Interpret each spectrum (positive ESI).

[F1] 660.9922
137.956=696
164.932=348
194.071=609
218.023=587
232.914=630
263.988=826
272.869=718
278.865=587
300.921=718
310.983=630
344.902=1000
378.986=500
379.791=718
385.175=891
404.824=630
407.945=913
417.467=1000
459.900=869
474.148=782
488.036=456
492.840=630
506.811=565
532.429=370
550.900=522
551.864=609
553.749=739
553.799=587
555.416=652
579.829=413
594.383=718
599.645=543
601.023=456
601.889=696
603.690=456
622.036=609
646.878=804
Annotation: Reads as inorganic or metal-containing ion. (p = 0.65). Observed at 2.8 min.

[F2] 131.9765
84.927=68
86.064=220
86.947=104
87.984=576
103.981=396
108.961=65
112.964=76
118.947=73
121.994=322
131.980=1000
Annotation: Reads as inorganic or metal-containing ion. (p = 0.80). Observed at 3.0 min.

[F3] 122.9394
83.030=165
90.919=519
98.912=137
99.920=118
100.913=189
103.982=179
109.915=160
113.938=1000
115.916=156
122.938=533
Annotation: Reads as inorganic or metal-containing ion. (p = 0.80). Observed at 3.6 min.

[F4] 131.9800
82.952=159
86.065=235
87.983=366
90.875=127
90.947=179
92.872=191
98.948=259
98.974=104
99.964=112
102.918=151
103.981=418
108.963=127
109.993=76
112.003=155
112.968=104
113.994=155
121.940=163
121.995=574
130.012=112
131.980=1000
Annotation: Reads as inorganic or metal-containing ion. (p = 0.65). Observed at 3.9 min.

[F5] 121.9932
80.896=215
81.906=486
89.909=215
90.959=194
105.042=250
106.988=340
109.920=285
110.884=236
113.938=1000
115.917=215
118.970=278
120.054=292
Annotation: Reads as inorganic or metal-containing ion. (p = 0.65). Observed at 3.9 min.

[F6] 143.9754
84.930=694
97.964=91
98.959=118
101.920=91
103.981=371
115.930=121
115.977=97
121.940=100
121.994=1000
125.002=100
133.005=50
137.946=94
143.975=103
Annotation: Reads as inorganic or metal-containing ion. (p = 0.80). Observed at 4.1 min.

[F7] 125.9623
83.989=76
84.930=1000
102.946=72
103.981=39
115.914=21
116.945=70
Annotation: Reads as inorganic or metal-containing ion. (p = 0.80). Observed at 4.2 min.

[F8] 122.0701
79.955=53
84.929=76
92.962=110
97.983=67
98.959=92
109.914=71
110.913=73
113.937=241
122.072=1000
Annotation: Reads as inorganic or metal-containing ion. This scan alone may not settle the call. (p = 0.72). Observed at 4.3 min.

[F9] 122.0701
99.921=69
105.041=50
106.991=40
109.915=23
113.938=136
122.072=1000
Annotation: Reads as inorganic or metal-containing ion. This scan alone may not settle the call. (p = 0.78). Observed at 5.1 min.

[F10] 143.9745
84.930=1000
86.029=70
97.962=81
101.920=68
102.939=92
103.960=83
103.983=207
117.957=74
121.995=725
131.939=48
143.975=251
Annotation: Reads as inorganic or metal-containing ion. (p = 0.80). Observed at 5.1 min.

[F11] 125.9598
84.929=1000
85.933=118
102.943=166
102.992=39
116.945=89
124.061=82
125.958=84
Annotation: Reads as inorganic or metal-containing ion. (p = 0.80). Observed at 5.4 min.

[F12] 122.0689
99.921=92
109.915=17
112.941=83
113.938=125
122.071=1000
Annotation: Reads as inorganic or metal-containing ion. This scan alone may not settle the call. (p = 0.63). Observed at 5.7 min.

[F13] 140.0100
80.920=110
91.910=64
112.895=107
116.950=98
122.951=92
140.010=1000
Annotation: Reads as inorganic or metal-containing ion. (p = 0.65). Observed at 6.2 min.

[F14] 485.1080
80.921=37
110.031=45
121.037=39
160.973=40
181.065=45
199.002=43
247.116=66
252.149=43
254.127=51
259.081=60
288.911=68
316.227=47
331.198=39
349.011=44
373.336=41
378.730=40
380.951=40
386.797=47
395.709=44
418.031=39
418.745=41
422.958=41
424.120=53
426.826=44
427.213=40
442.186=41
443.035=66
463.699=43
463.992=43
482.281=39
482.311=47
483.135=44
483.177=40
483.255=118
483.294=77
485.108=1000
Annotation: Tentative composition C22H22NaO11+. Observed at 6.8 min.

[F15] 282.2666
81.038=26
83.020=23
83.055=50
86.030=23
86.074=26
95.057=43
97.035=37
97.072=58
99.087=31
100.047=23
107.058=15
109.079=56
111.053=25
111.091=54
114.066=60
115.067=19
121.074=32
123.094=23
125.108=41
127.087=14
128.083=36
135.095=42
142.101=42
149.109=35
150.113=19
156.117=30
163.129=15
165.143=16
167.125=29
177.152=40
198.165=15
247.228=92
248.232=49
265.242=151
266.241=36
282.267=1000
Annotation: Mass differences fit H2O + NH3 to 247.228. No formula scored well. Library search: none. Observed at 7.1 min.

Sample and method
Acquired on: maXis
Study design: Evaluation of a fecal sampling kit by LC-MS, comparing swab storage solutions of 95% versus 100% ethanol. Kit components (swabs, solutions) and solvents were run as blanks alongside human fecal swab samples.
Sample: run type: blank
Dataset: 20200205 FecalKit LCMS Evaluation
Keywords: fecal, swabs
